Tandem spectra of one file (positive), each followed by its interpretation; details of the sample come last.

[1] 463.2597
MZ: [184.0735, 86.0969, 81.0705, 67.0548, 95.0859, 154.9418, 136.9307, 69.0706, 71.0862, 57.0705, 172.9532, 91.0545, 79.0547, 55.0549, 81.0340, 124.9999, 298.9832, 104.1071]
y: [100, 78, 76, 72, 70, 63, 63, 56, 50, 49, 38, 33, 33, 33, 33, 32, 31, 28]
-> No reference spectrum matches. No formula scored well. Fragments with one fitting formula: 104.1071 C5H14NO+, 95.0859 C7H11+, 91.0545 C7H7+, 86.0969 C5H12N+, 81.0705 C6H9+, 81.0340 C5H5O+, 79.0547 C6H7+, 71.0862 C5H11+, 69.0706 C5H9+, 67.0548 C5H7+, 57.0705 C4H9+, 55.0549 C4H7+. Possible markers: 104.1071 (choline), 91.0545 (benzyl or tropylium). Observed at 348 s.

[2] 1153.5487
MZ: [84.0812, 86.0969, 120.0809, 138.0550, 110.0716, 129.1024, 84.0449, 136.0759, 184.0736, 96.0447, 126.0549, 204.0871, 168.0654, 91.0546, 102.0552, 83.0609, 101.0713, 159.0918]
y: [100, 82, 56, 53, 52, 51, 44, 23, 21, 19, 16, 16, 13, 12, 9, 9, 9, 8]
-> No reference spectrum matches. No formula scored well. Fragments with one fitting formula: 159.0918 C10H11N2+, 120.0809 C8H10N+, 110.0716 C5H8N3+, 102.0552 C4H8NO2+, 101.0713 C4H9N2O+, 96.0447 C5H6NO+, 91.0546 C7H7+, 86.0969 C5H12N+, 84.0812 C5H10N+, 84.0449 C4H6NO+, 83.0609 C4H7N2+. Possible markers: 120.0809 (phenylalanine immonium), 110.0716 (histidine immonium), 84.0812 (lysine or pipecolate immonium). Observed at 351 s.

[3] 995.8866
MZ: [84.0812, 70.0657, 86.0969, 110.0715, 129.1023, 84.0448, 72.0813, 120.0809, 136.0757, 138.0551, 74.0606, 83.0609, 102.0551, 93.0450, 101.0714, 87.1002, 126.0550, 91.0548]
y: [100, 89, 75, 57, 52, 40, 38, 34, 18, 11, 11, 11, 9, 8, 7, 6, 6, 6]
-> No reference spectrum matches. No formula scored well. Fragments with one fitting formula: 120.0809 C8H10N+, 110.0715 C5H8N3+, 102.0551 C4H8NO2+, 101.0714 C4H9N2O+, 93.0450 C5H5N2+, 91.0548 C7H7+, 86.0969 C5H12N+, 84.0812 C5H10N+, 84.0448 C4H6NO+, 83.0609 C4H7N2+, 74.0606 C3H8NO+, 72.0813 C4H10N+, 70.0657 C4H8N+. Possible markers: 120.0809 (phenylalanine immonium), 110.0715 (histidine immonium), 86.0969 (leucine or isoleucine immonium). Observed at 358 s.

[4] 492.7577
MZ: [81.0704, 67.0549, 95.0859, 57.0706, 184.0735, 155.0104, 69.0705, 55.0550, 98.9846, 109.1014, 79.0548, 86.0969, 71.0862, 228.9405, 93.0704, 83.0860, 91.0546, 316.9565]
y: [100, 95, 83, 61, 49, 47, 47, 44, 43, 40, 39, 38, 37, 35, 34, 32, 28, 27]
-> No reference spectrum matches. No formula scored well. Fragments with one fitting formula: 109.1014 C8H13+, 95.0859 C7H11+, 93.0704 C7H9+, 91.0546 C7H7+, 86.0969 C5H12N+, 83.0860 C6H11+, 81.0704 C6H9+, 79.0548 C6H7+, 71.0862 C5H11+, 69.0705 C5H9+, 67.0549 C5H7+, 57.0706 C4H9+, 55.0550 C4H7+. Possible markers: 91.0546 (benzyl or tropylium). Observed at 344 s.

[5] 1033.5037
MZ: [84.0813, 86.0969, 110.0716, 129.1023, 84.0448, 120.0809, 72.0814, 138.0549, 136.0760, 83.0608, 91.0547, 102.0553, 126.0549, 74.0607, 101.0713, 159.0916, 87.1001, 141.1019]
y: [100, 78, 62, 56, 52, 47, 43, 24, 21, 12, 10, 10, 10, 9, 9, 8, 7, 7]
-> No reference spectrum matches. No formula scored well. Fragments with one fitting formula: 159.0916 C10H11N2+, 120.0809 C8H10N+, 110.0716 C5H8N3+, 102.0553 C4H8NO2+, 101.0713 C4H9N2O+, 91.0547 C7H7+, 86.0969 C5H12N+, 84.0813 C5H10N+, 84.0448 C4H6NO+, 83.0608 C4H7N2+, 74.0607 C3H8NO+, 72.0814 C4H10N+. Possible markers: 120.0809 (phenylalanine immonium), 110.0716 (histidine immonium), 84.0813 (lysine or pipecolate immonium). Observed at 359 s.

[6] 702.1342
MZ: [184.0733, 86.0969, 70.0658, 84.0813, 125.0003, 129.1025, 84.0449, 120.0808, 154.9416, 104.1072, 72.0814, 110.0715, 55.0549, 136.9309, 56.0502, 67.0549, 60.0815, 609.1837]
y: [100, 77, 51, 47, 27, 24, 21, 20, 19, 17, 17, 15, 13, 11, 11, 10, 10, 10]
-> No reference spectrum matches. No formula scored well. Fragments with one fitting formula: 120.0808 C8H10N+, 110.0715 C5H8N3+, 104.1072 C5H14NO+, 86.0969 C5H12N+, 84.0813 C5H10N+, 84.0449 C4H6NO+, 72.0814 C4H10N+, 70.0658 C4H8N+, 67.0549 C5H7+, 60.0815 C3H10N+, 56.0502 C3H6N+, 55.0549 C4H7+. Possible markers: 120.0808 (phenylalanine immonium), 110.0715 (histidine immonium), 104.1072 (choline). Observed at 354 s.

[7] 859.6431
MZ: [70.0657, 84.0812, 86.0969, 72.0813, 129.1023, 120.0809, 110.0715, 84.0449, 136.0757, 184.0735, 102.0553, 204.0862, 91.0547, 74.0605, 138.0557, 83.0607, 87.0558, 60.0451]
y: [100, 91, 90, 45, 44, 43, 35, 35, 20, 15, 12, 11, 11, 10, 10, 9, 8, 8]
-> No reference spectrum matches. No formula scored well. Fragments with one fitting formula: 138.0557 C7H8NO2+, 120.0809 C8H10N+, 110.0715 C5H8N3+, 102.0553 C4H8NO2+, 91.0547 C7H7+, 87.0558 C3H7N2O+, 86.0969 C5H12N+, 84.0812 C5H10N+, 84.0449 C4H6NO+, 83.0607 C4H7N2+, 74.0605 C3H8NO+, 72.0813 C4H10N+, 70.0657 C4H8N+, 60.0451 C2H6NO+. Possible markers: 120.0809 (phenylalanine immonium), 110.0715 (histidine immonium), 84.0812 (lysine or pipecolate immonium). Observed at 357 s.

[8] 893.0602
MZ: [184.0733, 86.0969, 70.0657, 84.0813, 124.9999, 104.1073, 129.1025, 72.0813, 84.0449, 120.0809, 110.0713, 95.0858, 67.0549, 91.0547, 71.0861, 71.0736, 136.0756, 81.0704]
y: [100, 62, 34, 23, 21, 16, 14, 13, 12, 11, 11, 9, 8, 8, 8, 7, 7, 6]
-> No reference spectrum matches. No formula scored well. Fragments with one fitting formula: 120.0809 C8H10N+, 110.0713 C5H8N3+, 104.1073 C5H14NO+, 95.0858 C7H11+, 91.0547 C7H7+, 86.0969 C5H12N+, 84.0813 C5H10N+, 84.0449 C4H6NO+, 81.0704 C6H9+, 72.0813 C4H10N+, 71.0861 C5H11+, 70.0657 C4H8N+, 67.0549 C5H7+. Possible markers: 104.1073 (choline), 84.0813 (lysine or pipecolate immonium), 70.0657 (proline immonium). Observed at 346 s.

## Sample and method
Acquired on: Q Exactive
Study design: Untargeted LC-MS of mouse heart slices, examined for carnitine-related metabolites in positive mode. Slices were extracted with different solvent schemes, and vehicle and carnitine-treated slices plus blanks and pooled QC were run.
Method: C8 column, positive mode, Q Exactive
Run type: blank
Data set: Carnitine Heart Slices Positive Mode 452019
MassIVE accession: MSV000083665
